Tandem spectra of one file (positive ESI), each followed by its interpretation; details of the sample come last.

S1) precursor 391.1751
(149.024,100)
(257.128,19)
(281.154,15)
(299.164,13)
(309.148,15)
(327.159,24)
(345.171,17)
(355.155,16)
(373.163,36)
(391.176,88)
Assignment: No confident match or formula. Retention time: 6.2 min.

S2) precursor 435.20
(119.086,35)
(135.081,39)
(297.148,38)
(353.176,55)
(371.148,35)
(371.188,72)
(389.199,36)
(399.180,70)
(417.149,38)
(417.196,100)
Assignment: Fragments with one fitting formula: 135.081 C9H11O+, 119.086 C9H11+. Retention time: 6.3 min.

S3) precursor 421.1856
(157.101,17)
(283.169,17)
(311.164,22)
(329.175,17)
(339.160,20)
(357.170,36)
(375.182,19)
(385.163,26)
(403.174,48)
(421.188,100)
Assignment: Unassigned. Retention time: 6.1 min.

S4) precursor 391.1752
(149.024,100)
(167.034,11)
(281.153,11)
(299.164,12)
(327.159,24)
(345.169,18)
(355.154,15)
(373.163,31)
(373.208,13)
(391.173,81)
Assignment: Not annotated. Retention time: 6.4 min.

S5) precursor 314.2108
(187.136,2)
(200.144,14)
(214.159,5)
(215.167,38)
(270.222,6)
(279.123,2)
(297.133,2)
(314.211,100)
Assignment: No confident match or formula. Retention time: 6.1 min.

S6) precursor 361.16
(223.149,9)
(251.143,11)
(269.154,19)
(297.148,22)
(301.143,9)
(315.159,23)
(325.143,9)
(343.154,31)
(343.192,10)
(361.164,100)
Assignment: Probably not a sample metabolite as such: calcium adduct ion, CaC15H31NO4S+. Confidence 0.56. Retention time: 6.4 min.

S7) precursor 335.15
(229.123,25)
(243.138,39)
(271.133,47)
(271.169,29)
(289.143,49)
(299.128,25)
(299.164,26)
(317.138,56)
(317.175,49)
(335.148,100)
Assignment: Unassigned. Retention time: 6.0 min.

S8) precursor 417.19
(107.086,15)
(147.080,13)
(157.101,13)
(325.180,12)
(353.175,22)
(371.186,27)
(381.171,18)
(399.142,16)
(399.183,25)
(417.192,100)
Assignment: Fragments with one fitting formula: 107.086 C8H11+. Retention time: 6.3 min.

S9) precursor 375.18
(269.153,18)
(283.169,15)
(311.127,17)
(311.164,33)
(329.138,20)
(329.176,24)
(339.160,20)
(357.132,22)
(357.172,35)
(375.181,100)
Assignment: Unassigned. Retention time: 6.0 min.

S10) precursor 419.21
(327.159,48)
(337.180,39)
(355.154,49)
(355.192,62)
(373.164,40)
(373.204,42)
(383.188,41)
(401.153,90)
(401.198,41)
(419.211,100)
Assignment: Not annotated. Retention time: 6.3 min.

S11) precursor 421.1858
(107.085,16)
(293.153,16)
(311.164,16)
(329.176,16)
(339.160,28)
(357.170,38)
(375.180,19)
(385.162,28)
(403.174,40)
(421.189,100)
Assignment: Fragments with one fitting formula: 107.085 C8H11+. Retention time: 6.3 min.

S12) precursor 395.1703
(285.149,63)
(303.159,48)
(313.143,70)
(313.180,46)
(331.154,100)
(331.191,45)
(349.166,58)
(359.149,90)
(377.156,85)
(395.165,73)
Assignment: Unknown. Retention time: 6.4 min.

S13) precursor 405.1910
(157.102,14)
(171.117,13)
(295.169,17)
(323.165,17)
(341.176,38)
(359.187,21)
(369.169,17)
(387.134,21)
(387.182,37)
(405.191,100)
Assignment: Fragments with one fitting formula: 171.117 C13H15+. Retention time: 6.4 min.

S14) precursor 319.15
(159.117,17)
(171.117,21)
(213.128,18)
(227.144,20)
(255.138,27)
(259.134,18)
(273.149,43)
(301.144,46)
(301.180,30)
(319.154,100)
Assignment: Fragments with one fitting formula: 159.117 C12H15+. Retention time: 6.3 min.

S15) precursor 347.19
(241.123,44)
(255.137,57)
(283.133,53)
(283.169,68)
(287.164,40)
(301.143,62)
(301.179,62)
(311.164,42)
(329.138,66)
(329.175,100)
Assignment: Not annotated. Retention time: 6.5 min.

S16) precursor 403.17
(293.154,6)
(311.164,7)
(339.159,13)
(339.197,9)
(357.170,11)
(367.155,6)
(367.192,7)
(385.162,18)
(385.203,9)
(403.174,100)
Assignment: Probably not a sample metabolite as such: calcium adduct ion, CaC17H33NO5S+. Confidence 0.62. Retention time: 6.3 min.

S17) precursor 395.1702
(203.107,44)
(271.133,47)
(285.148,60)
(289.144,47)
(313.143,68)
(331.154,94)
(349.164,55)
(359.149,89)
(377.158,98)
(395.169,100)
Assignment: No confident match or formula. Retention time: 6.0 min.

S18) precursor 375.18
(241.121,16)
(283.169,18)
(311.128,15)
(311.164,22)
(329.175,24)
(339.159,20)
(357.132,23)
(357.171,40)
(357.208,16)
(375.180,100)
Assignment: Not annotated. Retention time: 6.2 min.

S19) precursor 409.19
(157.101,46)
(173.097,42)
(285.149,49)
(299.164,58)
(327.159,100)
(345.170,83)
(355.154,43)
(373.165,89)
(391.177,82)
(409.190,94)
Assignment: Probably not a sample metabolite as such: calcium adduct ion, CaC17H36NO5Cl+. Confidence 0.52. Retention time: 6.3 min.

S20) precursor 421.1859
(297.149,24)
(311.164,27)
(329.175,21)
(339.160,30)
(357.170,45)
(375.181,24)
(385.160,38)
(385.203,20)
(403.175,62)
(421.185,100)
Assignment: No confident match or formula. Retention time: 6.4 min.

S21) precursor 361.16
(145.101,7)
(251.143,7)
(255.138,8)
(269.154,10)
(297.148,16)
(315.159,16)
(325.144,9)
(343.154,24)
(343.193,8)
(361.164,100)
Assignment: Fragments with one fitting formula: 145.101 C11H13+. Retention time: 6.2 min.

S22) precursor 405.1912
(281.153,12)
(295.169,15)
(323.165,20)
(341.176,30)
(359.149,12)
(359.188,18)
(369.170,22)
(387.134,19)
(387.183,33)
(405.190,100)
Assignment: No annotation. Retention time: 6.3 min.

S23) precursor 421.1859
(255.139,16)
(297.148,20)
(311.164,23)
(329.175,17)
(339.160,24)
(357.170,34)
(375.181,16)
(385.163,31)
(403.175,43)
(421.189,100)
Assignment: Unassigned. Retention time: 6.2 min.

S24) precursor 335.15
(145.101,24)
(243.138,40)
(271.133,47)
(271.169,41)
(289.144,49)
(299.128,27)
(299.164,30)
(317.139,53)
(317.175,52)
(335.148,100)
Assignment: Fragments with one fitting formula: 145.101 C11H13+. Retention time: 6.3 min.

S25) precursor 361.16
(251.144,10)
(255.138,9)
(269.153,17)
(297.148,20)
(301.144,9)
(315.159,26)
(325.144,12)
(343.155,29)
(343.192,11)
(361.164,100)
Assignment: Unassigned. Retention time: 6.0 min.

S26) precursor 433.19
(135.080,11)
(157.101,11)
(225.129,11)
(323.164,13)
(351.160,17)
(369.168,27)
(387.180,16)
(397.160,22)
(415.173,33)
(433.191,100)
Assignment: Fragments with one fitting formula: 135.080 C9H11O+. Retention time: 6.0 min.

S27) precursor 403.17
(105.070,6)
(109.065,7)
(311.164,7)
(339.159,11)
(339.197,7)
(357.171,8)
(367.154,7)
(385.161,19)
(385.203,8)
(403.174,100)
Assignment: Probably not a sample metabolite as such: calcium adduct ion, CaC17H33NO5S+. Confidence 0.62. Retention time: 6.4 min.

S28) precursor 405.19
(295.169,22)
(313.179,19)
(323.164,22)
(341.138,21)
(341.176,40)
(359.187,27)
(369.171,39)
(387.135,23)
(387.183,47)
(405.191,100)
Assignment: Unassigned. Retention time: 6.1 min.

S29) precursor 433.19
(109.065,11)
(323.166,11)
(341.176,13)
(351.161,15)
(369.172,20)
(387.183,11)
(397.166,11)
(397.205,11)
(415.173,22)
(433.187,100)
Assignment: Fragments with one fitting formula: 109.065 C7H9O+. Retention time: 6.2 min.

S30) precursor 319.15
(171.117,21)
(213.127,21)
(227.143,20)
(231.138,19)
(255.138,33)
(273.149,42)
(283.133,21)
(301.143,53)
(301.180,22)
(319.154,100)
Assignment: No annotation. Retention time: 6.1 min.

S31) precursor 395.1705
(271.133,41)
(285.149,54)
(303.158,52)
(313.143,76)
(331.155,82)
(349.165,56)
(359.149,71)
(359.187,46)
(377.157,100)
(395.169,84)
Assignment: Not annotated. Retention time: 6.3 min.

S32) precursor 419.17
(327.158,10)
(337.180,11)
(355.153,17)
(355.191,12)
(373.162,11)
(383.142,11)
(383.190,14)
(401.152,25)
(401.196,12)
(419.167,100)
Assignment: Unknown. Retention time: 6.1 min.

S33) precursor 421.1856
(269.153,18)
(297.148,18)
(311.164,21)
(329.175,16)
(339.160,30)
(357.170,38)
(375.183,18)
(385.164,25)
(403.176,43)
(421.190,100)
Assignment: Unassigned. Retention time: 6.0 min.

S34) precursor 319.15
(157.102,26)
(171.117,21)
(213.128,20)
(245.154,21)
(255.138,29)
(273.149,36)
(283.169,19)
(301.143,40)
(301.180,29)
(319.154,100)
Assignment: Fragments with one fitting formula: 171.117 C13H15+. Retention time: 6.4 min.

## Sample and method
Source given for the study: environmental samples
Mass spectrometer: Q Exactive
Preparation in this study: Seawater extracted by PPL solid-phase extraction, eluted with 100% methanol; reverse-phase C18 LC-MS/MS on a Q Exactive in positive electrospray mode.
Sample: latitude and longitude as deposited: 34.85 N, 121.47 W; extract: PPL solid-phase extraction, methanol elution; method: C18 reverse phase, positive ESI, Q Exactive; material: seawater dissolved organic matter
Data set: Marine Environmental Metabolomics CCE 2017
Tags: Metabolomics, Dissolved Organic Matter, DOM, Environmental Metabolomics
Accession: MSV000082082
